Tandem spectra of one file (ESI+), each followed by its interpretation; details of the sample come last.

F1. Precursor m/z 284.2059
263.953 | 4; 260.933 | 9; 239.149 | 49 <C10H23O6+ loss of C2H7N>; 237.951 | 7; 219.941 | 10; 217.858 | 10; 217.851 | 9; 195.123 | 6 <C8H19O5+ loss of C4H11NO>; 191.946 | 9; 178.968 | 7; 177.112 | 11; 173.936 | 6; 172.138 | 5; 152.997 | 4; 151.097 | 6 <C6H15O4+>; 133.086 | 72 <C6H13O3+>; 131.140 | 4; 117.874 | 4; 89.060 | 100 <C4H9O2+>; 87.057 | 4; 84.960 | 6; 68.987 | 4; 58.079 | 5; 56.965 | 13
Assignment: Tentative composition C12H30NO6+. The call may need more than this one scan. (p = 0.68). RT 395 s.

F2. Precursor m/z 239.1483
219.920 | 4; 219.018 | 3; 210.922 | 3; 198.000 | 4; 197.795 | 3; 178.020 | 3; 177.112 | 3; 174.992 | 3; 156.044 | 3; 151.096 | 3; 137.023 | 17; 133.086 | 33 <C6H13O3+>; 128.939 | 3; 116.986 | 4; 107.071 | 3; 101.941 | 2; 98.976 | 3; 95.086 | 3; 89.060 | 100 <C4H9O2+>; 85.863 | 2; 84.960 | 4; 81.034 | 3; 76.068 | 2; 74.942 | 2; 56.965 | 13
Assignment: [M+H]+ of C10H22O6; a weak lead is pentaethylene glycol, OCCOCCOCCOCCOCCO or something close to it. Likely class: Organooxygen compounds. (p = 0.63). RT 396 s.
Candidates for C10H22O6 [M+H]+, with the chance of each: pentaethylene glycol, OCCOCCOCCOCCOCCO, p=43%; none of these, p=57%

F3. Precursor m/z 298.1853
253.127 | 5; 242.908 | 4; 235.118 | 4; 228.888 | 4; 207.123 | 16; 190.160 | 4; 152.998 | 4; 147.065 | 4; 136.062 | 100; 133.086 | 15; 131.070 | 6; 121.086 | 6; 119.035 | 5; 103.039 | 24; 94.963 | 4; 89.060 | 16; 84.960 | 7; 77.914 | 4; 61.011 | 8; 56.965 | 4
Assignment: Losses from the precursor: C3H9NO2 to 207.123. Fragments with one fitting formula: 133.086 C6H13O3+, 121.086 C5H13O3+, 89.060 C4H9O2+. RT 402 s.

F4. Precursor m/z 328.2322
283.710 | 6; 283.175 | 24 <C12H27O7+ loss of C2H7N>; 280.050 | 7; 272.886 | 6; 263.905 | 9; 177.112 | 25 <C8H17O4+>; 143.131 | 7; 133.086 | 70 <C6H13O3+>; 89.060 | 100 <C4H9O2+>; 74.041 | 6; 70.081 | 6; 54.975 | 5
Assignment: Tentatively CCOCCOCCOCCOCCOCCOCCO (C14H30O7, [M+NH4]+). Likely class: Organooxygen compounds. (p = 0.60). RT 414 s.
Candidates for C14H30O7 [M+NH4]+, with the chance of each: CCOCCOCCOCCOCCOCCOCCO, p=60%; none of these, p=40%

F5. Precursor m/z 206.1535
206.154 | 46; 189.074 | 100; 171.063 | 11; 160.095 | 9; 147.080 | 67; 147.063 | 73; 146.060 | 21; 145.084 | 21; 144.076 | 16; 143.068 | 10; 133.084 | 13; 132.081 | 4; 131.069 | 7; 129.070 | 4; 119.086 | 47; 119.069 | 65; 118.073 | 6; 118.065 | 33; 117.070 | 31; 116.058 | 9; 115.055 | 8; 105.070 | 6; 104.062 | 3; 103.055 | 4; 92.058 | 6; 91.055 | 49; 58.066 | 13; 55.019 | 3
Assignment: Tentative composition C13H20NO+. Some main peaks are unassigned, so the spectrum may be mixed. RT 415 s.

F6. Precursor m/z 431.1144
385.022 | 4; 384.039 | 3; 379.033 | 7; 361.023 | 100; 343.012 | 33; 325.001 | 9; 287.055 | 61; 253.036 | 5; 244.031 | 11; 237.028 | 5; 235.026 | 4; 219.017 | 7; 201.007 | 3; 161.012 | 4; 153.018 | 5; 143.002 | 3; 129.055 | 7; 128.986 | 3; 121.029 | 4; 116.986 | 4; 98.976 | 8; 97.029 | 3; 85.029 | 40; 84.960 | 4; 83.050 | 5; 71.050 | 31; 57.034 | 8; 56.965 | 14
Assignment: Fragments with one fitting formula: 129.055 C6H9O3+, 85.029 C4H5O2+, 71.050 C4H7O+, 57.034 C3H5O+. RT 442 s.

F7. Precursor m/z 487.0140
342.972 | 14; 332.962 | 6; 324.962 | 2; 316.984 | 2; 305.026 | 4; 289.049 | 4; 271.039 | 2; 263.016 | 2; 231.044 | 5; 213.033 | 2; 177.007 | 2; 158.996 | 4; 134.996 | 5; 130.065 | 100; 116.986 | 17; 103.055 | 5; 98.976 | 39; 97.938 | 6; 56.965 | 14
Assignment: Fragments with one fitting formula: 130.065 C9H8N+, 103.055 C8H7+. RT 461 s.

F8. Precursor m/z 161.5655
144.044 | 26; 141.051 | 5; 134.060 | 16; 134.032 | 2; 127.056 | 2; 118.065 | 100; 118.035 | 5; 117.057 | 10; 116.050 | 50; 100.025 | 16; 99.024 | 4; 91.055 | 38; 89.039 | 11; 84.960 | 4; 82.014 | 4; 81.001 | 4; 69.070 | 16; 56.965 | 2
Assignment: Not annotated. RT 492 s.

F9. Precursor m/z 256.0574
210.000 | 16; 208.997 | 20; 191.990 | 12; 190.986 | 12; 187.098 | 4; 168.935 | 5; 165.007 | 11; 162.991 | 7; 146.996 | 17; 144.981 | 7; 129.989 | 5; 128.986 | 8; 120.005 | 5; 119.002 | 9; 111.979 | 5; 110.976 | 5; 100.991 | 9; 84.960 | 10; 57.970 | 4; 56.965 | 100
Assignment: Ion formula C9H15KNO5+; adduct and structure open. Another ion of the same compound would help confirm this. Some main peaks are unassigned, so the spectrum may be mixed. RT 495 s.

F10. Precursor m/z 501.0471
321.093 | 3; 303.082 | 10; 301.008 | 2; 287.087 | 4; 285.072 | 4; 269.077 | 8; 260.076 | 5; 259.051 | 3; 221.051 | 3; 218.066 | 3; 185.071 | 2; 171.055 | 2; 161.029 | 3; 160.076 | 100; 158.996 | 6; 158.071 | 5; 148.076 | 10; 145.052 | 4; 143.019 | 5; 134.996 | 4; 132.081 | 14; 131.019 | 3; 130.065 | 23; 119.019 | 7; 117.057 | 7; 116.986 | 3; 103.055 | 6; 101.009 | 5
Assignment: Reads as calcium adduct ion (CaC17H21N2O11S+). (p = 0.53). RT 496 s.

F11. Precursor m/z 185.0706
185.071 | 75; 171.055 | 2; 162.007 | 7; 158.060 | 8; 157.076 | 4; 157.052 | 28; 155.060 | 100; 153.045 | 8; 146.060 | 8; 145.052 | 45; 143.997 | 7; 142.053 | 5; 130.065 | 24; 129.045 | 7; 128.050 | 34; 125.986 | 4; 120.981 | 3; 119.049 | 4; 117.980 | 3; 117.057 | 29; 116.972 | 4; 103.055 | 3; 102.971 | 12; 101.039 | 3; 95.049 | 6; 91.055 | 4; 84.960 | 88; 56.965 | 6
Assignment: Losses from the precursor: CH2O to 155.060. Fragments with one fitting formula: 130.065 C9H8N+, 129.045 C8H5N2+, 128.050 C9H6N+, 95.049 C6H7O+. RT 497 s.

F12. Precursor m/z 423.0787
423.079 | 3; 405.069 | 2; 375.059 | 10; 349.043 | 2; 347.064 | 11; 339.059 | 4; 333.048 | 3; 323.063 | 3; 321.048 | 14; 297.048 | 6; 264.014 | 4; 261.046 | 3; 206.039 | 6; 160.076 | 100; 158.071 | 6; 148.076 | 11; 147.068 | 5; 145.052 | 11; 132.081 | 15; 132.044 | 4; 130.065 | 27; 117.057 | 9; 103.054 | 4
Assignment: Candidate ion formulas, none certain: C14H20N2O11P+ (92% of fragment height). The first would be C14H19N2O11P as [M+H]+. Assuming C14H20N2O11P+: peaks explained: 375.059 C13H16N2O9P+, 347.064 C12H16N2O8P+, 321.048 C10H14N2O8P+, 297.048 C8H14N2O8P+, 264.014 C11H6NO7+, 160.076 C10H10NO+, 148.076 C9H10NO+, 132.081 C9H10N+, 130.065 C9H8N+, 103.054 C8H7+. RT 497 s.

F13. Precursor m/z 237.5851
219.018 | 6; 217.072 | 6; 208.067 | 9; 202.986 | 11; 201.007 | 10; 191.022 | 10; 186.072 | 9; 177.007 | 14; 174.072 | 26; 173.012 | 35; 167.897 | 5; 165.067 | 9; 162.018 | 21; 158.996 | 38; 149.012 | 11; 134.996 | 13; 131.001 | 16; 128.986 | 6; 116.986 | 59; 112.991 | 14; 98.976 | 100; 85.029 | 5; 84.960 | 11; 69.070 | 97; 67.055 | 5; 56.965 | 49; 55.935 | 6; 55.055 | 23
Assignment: Unknown. RT 515 s.

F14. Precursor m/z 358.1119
207.065 | 100 <C11H11O4+>; 179.070 | 4 <C10H11O3+>; 175.039 | 51 <C10H7O3+>; 157.039 | 4; 149.023 | 6 <C8H5O3+>; 147.044 | 36 <C9H7O2+>; 136.052 | 2; 135.044 | 3; 132.021 | 5; 119.049 | 47 <C8H7O+>; 91.055 | 60 <C7H7+>; 89.039 | 4 <C7H5+>; 65.039 | 6 <C5H5+>
Assignment: Likely Sinapoyl malate, COc1cc(C=CC(=O)OC(CC(=O)O)C(=O)O)cc(OC)c1O or a close isomer (C15H16O9, [M+NH4]+). (p = 0.89). RT 542 s.
Candidates, with the chance of each: Sinapoyl malate, COc1cc(C=CC(=O)OC(CC(=O)O)C(=O)O)cc(OC)c1O as [M+NH4]+, p=27%; COc1cc(C=CC(=O)OCCOCCO[N+](=O)[O-])cc(OC)c1O as [M+H]+ (in silico), p=4%; none of these, p=69%

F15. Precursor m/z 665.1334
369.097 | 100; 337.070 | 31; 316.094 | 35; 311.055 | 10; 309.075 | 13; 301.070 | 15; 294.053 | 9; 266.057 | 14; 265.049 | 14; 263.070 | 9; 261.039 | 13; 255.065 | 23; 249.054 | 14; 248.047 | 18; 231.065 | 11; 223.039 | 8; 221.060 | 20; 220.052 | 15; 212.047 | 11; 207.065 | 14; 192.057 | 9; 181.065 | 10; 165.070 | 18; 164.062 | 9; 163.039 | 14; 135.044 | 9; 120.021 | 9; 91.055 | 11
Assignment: Fragments with one fitting formula: 91.055 C7H7+. RT 543 s.

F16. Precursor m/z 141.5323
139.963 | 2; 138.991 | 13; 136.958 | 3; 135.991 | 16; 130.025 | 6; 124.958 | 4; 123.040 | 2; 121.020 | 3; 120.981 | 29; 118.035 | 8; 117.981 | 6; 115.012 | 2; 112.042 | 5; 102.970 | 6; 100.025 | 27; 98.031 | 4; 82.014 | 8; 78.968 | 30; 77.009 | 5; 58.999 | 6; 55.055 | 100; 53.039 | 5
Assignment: Not annotated. RT 562 s.

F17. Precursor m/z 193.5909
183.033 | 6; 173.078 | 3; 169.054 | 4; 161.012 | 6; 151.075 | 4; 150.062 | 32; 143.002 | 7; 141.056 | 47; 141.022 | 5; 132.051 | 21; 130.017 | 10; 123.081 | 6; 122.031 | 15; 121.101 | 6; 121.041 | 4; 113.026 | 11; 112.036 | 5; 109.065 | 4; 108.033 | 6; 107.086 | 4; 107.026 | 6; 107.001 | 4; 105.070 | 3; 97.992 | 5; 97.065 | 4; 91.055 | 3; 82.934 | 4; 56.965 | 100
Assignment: Unknown. RT 588 s.

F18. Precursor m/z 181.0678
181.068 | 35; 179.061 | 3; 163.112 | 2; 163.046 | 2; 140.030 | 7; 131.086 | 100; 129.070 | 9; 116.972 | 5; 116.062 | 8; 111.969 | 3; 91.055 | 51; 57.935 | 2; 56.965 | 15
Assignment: Candidate ion formulas, none certain: C10H13OS+ (59% of fragment height). The first would be C10H12OS as [M+H]+. Assuming C10H13OS+: fragment formulas: 131.086 C10H11+, 129.070 C10H9+, 91.055 C7H7+. RT 590 s.

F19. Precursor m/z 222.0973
141.073 | 21 <C8H13S+ loss of CH7NOS>; 124.112 | 25 <C8H14N+ loss of CH6OS2>; 123.104 | 7; 122.097 | 4 <C8H12N+>; 109.065 | 5 <C7H9O+>; 108.081 | 6 <C7H10N+>; 107.086 | 31 <C8H11+>; 105.070 | 8 <C8H9+>; 97.102 | 5 <C7H13+>; 96.081 | 9 <C6H10N+>; 95.086 | 6 <C7H11+>; 95.049 | 7 <C6H7O+>; 94.065 | 5 <C6H8N+>; 91.055 | 16 <C7H7+>; 87.027 | 6 <C4H7S+>; 83.086 | 13 <C6H11+>; 82.066 | 34 <C5H8N+>; 81.070 | 33 <C6H9+>; 80.983 | 10 <CH5S2+>; 80.050 | 5 <C5H6N+>; 79.055 | 100 <C6H7+>; 71.991 | 13 <C2H2NS+>; 69.070 | 9 <C5H9+>; 67.055 | 19 <C5H7+>; 61.011 | 25 <C2H5S+>; 58.066 | 9 <C3H8N+>; 55.055 | 89 <C4H7+>; 53.039 | 5 <C4H5+>
Assignment: Tentative composition C9H20NOS2+. (p = 0.59). RT 596 s.
Candidates for C9H19NOS2 [M+H]+, with the chance of each: N-hydroxy-8-methylsulfanyloctanethioamide, CSCCCCCCCC(S)=NO (in silico), p=12%; none of these, p=88%

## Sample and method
Organism or sample type: Arabidopsis thaliana
Instrument: Q Exactive
Genotype: wild type (Col)
Setting: ambient light
Material: leaves
Method: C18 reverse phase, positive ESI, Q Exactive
Time: 3 h after wounding
Treatment: wounding
Extract: methanol-water (1:1)
Study: Athaliana WT mutant 0-6h positive mode
